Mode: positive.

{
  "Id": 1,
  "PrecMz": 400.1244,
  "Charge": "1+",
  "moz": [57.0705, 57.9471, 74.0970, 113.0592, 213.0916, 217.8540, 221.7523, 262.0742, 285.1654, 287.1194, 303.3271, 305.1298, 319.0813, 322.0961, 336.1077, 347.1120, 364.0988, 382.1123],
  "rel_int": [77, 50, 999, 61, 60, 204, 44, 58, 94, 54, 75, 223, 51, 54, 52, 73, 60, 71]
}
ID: Formula candidates: C21H23ClN3OS+ (57% of fragment height); C18H21ClF2N3O3+ (70% of fragment height). If right, neutral C21H22ClN3OS, [M+H]+. Under C21H23ClN3OS+: fragment formulas: 287.1194 C19H15N2O+, 262.0742 C13H13ClN3O+, 74.0970 C4H12N+, 57.0705 C4H9+. Retention time: 2.0 min.

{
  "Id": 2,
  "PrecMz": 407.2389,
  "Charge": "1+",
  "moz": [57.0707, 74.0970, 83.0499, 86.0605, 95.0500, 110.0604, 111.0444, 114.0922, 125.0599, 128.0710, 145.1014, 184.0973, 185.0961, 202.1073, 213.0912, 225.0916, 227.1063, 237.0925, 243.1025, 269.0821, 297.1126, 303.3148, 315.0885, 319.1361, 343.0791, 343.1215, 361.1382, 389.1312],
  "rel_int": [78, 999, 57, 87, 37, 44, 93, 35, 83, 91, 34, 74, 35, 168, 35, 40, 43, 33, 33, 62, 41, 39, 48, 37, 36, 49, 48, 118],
  "annotation": ["C4H9+", "C4H12N+", "C5H7O+", "C4H8NO+", "", "C6H8NO+", "C6H7O2+", "", "C7H9O2+", "C6H10NO2+", "", "C9H14NO3+", "", "C9H16NO4+", "", "", "", "", "", "", "", "", "", "", "", "", "", ""]
}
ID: Tentative composition C18H35N2O8+. This ion alone may not settle the call. (p = 0.71). Retention time: 2.0 min.

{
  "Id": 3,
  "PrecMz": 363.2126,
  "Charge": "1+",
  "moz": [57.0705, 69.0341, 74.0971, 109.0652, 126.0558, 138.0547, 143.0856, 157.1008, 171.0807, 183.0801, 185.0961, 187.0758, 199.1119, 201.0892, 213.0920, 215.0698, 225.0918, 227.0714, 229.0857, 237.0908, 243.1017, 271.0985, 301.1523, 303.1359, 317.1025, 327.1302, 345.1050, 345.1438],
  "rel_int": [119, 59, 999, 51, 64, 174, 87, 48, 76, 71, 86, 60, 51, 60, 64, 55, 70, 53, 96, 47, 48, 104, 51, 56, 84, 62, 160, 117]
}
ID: Fragments with one fitting formula: 143.0856 C11H11+, 109.0652 C7H9O+, 74.0971 C4H12N+, 69.0341 C4H5O+, 57.0705 C4H9+. Formula candidates: C16H31N2O7+ (41% of fragment height). Retention time: 2.0 min.

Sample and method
Source given for the study: environmental samples
MS platform: Q Exactive HF
Preparation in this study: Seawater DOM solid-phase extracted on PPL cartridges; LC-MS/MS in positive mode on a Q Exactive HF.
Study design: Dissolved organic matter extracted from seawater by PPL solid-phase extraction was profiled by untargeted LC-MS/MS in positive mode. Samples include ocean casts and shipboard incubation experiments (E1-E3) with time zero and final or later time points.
Setting: incubation experiment E3
Method: LC-MS/MS positive mode, Q Exactive HF
Extract: PPL solid-phase extraction
Material: seawater dissolved organic matter
Project: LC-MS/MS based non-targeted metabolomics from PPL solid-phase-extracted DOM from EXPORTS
